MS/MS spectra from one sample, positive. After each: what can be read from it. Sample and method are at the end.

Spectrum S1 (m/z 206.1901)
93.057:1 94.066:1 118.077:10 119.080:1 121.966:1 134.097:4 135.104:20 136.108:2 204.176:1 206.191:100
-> Ion C14H24N+, likely [M+H]+ of C14H23N; structure open. Confidence 0.90. Elutes at 36.1 min.
Peak formulas, by exact mass: 94.066 C6H8N+ (loss of C8H16); 118.077 C9H10+•; 134.097 C9H12N+ (loss of C5H12); 135.104 C9H13N+•; 206.191 C14H24N+ (precursor)
Chance of each structure for C14H23N [M+H]+: 4-(2,4,4-trimethylpentan-2-yl)aniline, CC(C)(C)CC(C)(C)c1ccc(N)cc1 10%; 4-(2-methylheptan-2-yl)aniline, CCCCCC(C)(C)c1ccc(N)cc1 5%; other 85%

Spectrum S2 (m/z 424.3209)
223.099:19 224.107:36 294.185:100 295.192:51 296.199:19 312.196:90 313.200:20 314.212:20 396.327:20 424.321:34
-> Candidate ion formulas, none certain: C28H42NO2+, score 0.80. Assuming C28H42NO2+: fragment formulas: 396.327 C27H42NO+, 314.212 C20H28NO2+, 312.196 C20H26NO2+, 294.185 C20H24NO+, 224.107 C15H14NO+. Precursor loses CO to 396.327. Elutes at 36.2 min.

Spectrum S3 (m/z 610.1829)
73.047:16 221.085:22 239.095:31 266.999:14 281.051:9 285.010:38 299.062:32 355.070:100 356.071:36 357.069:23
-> Likely siloxane background ion. Confidence 0.95. Elutes at 36.2 min.

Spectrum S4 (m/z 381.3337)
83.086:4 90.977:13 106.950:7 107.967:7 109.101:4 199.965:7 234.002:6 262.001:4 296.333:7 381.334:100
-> Small ions: 109.101 C8H13+. Elutes at 36.5 min.

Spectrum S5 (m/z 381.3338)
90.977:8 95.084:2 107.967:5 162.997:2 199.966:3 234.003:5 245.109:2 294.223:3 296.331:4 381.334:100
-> No confident match or formula. Elutes at 36.6 min.

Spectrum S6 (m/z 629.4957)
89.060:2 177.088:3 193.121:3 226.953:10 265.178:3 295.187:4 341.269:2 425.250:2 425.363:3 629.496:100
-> Small ions: 89.060 C4H9O2+. Elutes at 36.6 min.

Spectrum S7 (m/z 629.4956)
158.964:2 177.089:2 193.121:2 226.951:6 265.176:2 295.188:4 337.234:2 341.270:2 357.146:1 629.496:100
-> No annotation. Elutes at 36.6 min.

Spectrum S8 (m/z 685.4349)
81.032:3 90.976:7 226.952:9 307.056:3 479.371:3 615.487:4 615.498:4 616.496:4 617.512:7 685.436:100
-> The ion is C42H63NaO4P+. This ion alone may not settle the call. Elutes at 36.6 min.

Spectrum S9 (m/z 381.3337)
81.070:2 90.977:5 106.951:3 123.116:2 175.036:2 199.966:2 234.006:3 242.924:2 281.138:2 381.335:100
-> Small ions: 81.070 C6H9+. Elutes at 36.6 min.

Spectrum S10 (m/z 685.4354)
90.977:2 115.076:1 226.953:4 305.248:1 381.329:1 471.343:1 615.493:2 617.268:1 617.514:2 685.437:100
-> Ion formula probably C42H63NaO4P+. This ion alone may not settle the call. Elutes at 36.7 min.

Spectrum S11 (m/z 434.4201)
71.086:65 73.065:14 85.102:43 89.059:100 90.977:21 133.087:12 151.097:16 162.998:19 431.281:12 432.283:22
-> [M+NH4]+ of C25H52O4; a weak lead is 2-[2-(2-nonadecoxyethoxy)ethoxy]ethanol, CCCCCCCCCCCCCCCCCCCOCCOCCOCCO or something close to it. Confidence 0.51. Elutes at 36.8 min.
Peak formulas, by exact mass: 71.086 C5H11+; 73.065 C4H9O+; 85.102 C6H13+; 151.097 C6H15O4+
Chance of each structure for C25H52O4 [M+NH4]+: 2-[2-(2-nonadecoxyethoxy)ethoxy]ethanol, CCCCCCCCCCCCCCCCCCCOCCOCCOCCO 19%; other 81%

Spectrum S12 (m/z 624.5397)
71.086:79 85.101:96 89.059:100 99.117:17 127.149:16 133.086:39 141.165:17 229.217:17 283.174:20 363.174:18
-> [M+NH4]+ of C34H70O8; a weak lead is CCCCCCCCCCOCCOCCOCCOCCOCCOCCOCCOCCCCCCCCCC or something close to it. Likely class: Organooxygen compounds. Confidence 0.52. Elutes at 36.9 min.
Peak formulas, by exact mass: 71.086 C5H11+; 85.101 C6H13+; 99.117 C7H15+; 141.165 C10H21+; 229.217 C14H29O2+
Chance of each structure for C34H70O8 [M+NH4]+: CCCCCCCCCCOCCOCCOCCOCCOCCOCCOCCOCCCCCCCCCC 42%; other 58%

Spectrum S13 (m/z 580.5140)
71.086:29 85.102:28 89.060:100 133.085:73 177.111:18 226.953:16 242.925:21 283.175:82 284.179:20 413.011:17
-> Ion C32H70NO7+, likely [M+NH4]+ of C32H66O7; structure open. Likely class: Organooxygen compounds. A better scan would help confirm this. Confidence 0.77. Elutes at 36.9 min.
Peak formulas, by exact mass: 71.086 C5H11+; 85.102 C6H13+; 283.175 C12H27O7+
Chance of each structure for C32H66O7 [M+NH4]+: CCCCCCCCCCOCCOCCOCCOCCOCCOCCOCCCCCCCCCC 7%; CCCCCCCCCCCCCCCCCCCCOCCOCCOCCOCCOCCOCCO (in silico) 7%; other 86%

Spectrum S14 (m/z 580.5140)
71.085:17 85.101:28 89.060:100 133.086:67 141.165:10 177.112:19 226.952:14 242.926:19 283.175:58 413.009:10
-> Ion C32H70NO7+, likely [M+NH4]+ of C32H66O7; structure open. Confidence 0.81. Elutes at 36.9 min.
Peak formulas, by exact mass: 71.085 C5H11+; 85.101 C6H13+; 283.175 C12H27O7+
Chance of each structure for C32H66O7 [M+NH4]+: CCCCCCCCCCOCCOCCOCCOCCOCCOCCOCCCCCCCCCC 20%; CCCCCCCCCCCCCCCCCCCCOCCOCCOCCOCCOCCOCCO (in silico) 3%; other 77%

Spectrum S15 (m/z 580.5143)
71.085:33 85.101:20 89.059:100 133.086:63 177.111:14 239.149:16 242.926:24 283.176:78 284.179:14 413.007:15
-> Ion C32H70NO7+, likely [M+NH4]+ of C32H66O7; structure open. Likely class: Organooxygen compounds. A better scan would help confirm this. Confidence 0.77. Elutes at 37.0 min.
Peak formulas, by exact mass: 71.085 C5H11+; 85.101 C6H13+; 239.149 C10H23O6+; 283.176 C12H27O7+
Chance of each structure for C32H66O7 [M+NH4]+: CCCCCCCCCCOCCOCCOCCOCCOCCOCCOCCCCCCCCCC 7%; CCCCCCCCCCCCCCCCCCCCOCCOCCOCCOCCOCCOCCO (in silico) 7%; other 86%

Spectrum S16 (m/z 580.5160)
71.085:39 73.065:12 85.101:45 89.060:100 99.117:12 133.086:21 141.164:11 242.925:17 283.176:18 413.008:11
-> Ion C32H70NO7+, likely [M+NH4]+ of C32H66O7; structure open. Confidence 0.78. Elutes at 37.2 min.
Peak formulas, by exact mass: 71.085 C5H11+; 73.065 C4H9O+; 85.101 C6H13+; 99.117 C7H15+; 141.164 C10H21+; 283.176 C12H27O7+
Chance of each structure for C32H66O7 [M+NH4]+: CCCCCCCCCCOCCOCCOCCOCCOCCOCCOCCCCCCCCCC 19%; CCCCCCCCCCCCCCCCCCCCOCCOCCOCCOCCOCCOCCO (in silico) 3%; other 78%

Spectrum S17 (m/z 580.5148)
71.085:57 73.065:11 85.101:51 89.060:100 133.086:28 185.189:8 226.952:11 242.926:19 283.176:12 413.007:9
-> Ion C32H70NO7+, likely [M+NH4]+ of C32H66O7; structure open. Confidence 0.79. Elutes at 37.2 min.
Peak formulas, by exact mass: 71.085 C5H11+; 73.065 C4H9O+; 85.101 C6H13+; 283.176 C12H27O7+
Chance of each structure for C32H66O7 [M+NH4]+: CCCCCCCCCCOCCOCCOCCOCCOCCOCCOCCCCCCCCCC 19%; CCCCCCCCCCCCCCCCCCCCOCCOCCOCCOCCOCCOCCO (in silico) 3%; other 78%

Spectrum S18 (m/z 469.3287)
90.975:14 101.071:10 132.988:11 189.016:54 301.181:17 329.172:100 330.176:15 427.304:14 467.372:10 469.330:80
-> Ion C28H46NaO4+, likely [M+Na]+ of C28H46O4; structure open. Likely class: Benzene and substituted derivatives. Confidence 0.77. Elutes at 37.3 min.
Peak formulas, by exact mass: 189.016 C8H6NaO4+; 301.181 C19H25O3+ (loss of C9H21NaO); 329.172 C18H26NaO4+ (loss of C10H20); 469.330 C28H46NaO4+ (precursor)
Chance of each structure for C28H46O4 [M+Na]+: Didecyl phthalate, CCCCCCCCCCOC(=O)c1ccccc1C(=O)OCCCCCCCCCC 25%; bis(2-propylheptyl) benzene-1,2-dicarboxylate, CCCCCC(CCC)COC(=O)c1ccccc1C(=O)OCC(CCC)CCCCC 5%; other 70%

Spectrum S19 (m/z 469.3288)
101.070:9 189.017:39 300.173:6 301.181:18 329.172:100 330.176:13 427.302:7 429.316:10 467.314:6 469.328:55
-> [M+Na]+ of C28H46O4; a weak lead is Didecyl phthalate, CCCCCCCCCCOC(=O)c1ccccc1C(=O)OCCCCCCCCCC or something close to it. Likely class: Benzene and substituted derivatives. Confidence 0.55. Elutes at 37.3 min.
Peak formulas, by exact mass: 189.017 C8H6NaO4+; 301.181 C19H25O3+ (loss of C9H21NaO); 329.172 C18H26NaO4+ (loss of C10H20); 469.328 C28H46NaO4+ (precursor)
Chance of each structure for C28H46O4 [M+Na]+: Didecyl phthalate, CCCCCCCCCCOC(=O)c1ccccc1C(=O)OCCCCCCCCCC 21%; bis(2-propylheptyl) benzene-1,2-dicarboxylate, CCCCCC(CCC)COC(=O)c1ccccc1C(=O)OCC(CCC)CCCCC 5%; other 74%

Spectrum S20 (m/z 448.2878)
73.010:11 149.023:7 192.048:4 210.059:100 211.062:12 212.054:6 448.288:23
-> Ion C26H42NO3S+, likely [M+H]+ of C26H41NO3S; structure open. Confidence 0.78. Elutes at 37.3 min.
Peak formulas, by exact mass: 73.010 C3H5S+; 149.023 C8H5O3+; 210.059 C10H12NO2S+; 448.288 C26H42NO3S+ (precursor)
Chance of each structure for C26H41NO3S [M+H]+: CCCCCCCCCCCCCCCC(=O)OCC1CSC(c2ccccc2O)=N1 (in silico) 14%; other 86%

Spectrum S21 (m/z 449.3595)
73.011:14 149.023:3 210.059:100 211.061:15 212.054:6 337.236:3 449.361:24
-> The ion is C26H50NaO4+. A better scan would help confirm this. Much of the strong signal is not assigned to this ion. Elutes at 37.4 min.

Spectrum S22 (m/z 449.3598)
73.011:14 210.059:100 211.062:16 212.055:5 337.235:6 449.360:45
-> The ion is C26H50NaO4+. A better scan would help confirm this. Much of the strong signal is not assigned to this ion. Elutes at 37.4 min.

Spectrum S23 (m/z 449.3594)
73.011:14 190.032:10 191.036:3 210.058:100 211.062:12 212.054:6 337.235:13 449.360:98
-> The ion is C26H50NaO4+. A better scan would help confirm this. Elutes at 37.4 min.

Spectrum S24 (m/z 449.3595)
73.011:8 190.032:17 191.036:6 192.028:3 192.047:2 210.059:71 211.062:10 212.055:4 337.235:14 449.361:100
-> The ion is C26H50NaO4+. A better scan would help confirm this. Elutes at 37.5 min.

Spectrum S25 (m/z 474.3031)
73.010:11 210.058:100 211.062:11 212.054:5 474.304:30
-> Ion formula probably C28H44NO3S+. Confidence 0.64. Elutes at 37.5 min.
Peak formulas, by exact mass: 73.010 C3H5S+; 210.058 C10H12NO2S+; 212.054 C13H10NS+; 474.304 C28H44NO3S+ (precursor)

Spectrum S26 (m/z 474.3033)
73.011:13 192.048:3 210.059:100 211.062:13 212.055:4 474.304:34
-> Ion formula probably C28H44NO3S+. Confidence 0.64. Elutes at 37.5 min.
Peak formulas, by exact mass: 73.011 C3H5S+; 210.059 C10H12NO2S+; 474.304 C28H44NO3S+ (precursor)

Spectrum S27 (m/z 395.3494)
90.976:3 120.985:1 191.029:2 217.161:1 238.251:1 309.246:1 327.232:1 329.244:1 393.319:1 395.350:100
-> No confident match or formula. Elutes at 37.5 min.

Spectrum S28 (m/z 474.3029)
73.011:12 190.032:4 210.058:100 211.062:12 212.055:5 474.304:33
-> Ion formula probably C28H44NO3S+. Confidence 0.64. Elutes at 37.5 min.
Peak formulas, by exact mass: 73.011 C3H5S+; 210.058 C10H12NO2S+; 474.304 C28H44NO3S+ (precursor)

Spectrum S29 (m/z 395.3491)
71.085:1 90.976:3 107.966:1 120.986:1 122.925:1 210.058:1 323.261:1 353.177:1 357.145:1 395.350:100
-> Small ions: 71.085 C5H11+. Elutes at 37.5 min.

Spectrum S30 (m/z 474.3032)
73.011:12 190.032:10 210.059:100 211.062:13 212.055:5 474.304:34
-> Ion formula probably C28H44NO3S+. Confidence 0.64. Elutes at 37.5 min.
Peak formulas, by exact mass: 73.011 C3H5S+; 210.059 C10H12NO2S+; 474.304 C28H44NO3S+ (precursor)

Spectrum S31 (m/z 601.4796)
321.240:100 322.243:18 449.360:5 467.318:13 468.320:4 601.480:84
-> Ion C36H66NaO5+, likely [M+Na]+ of C36H66O5; structure open. Confidence 0.72. Elutes at 37.6 min.
Peak formulas, by exact mass: 321.240 C18H34NaO3+; 449.360 C26H50NaO4+ (loss of C10H16O); 601.480 C36H66NaO5+ (precursor)
Chance of each structure for C36H66O5 [M+Na]+: CCCCCCC(O)CC=CCCCCCCCC(=O)OC(=O)CCCCCCCC=CCC(O)CCCCCC 7%; 12-[(12R)-12-hydroxyoctadec-9-enoyl]oxyoctadec-2-enoic acid, CCCCCCC(O)CC=CCCCCCCCC(=O)OC(CCCCCC)CCCCCCCCC=CC(=O)O 6%; other 87%

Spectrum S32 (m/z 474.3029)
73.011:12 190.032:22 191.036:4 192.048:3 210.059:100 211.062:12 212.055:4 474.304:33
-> Ion formula probably C28H44NO3S+. Confidence 0.64. Elutes at 37.6 min.
Peak formulas, by exact mass: 73.011 C3H5S+; 210.059 C10H12NO2S+; 474.304 C28H44NO3S+ (precursor)

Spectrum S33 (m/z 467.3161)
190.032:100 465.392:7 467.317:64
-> Ion formula probably C30H43O4+. Possibly formed in the source. Much of the strong signal is not assigned to this ion. Elutes at 37.6 min.

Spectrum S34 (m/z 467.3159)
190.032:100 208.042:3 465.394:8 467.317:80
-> Ion formula probably C30H43O4+. Possibly formed in the source. Much of the strong signal is not assigned to this ion. Elutes at 37.6 min.

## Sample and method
Organism or sample type: Pseudomonas aeruginosa
MS platform: maXis
Preparation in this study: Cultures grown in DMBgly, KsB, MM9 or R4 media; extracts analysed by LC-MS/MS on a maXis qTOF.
Sample: medium: DMBgly; strain: TUEPA
Title: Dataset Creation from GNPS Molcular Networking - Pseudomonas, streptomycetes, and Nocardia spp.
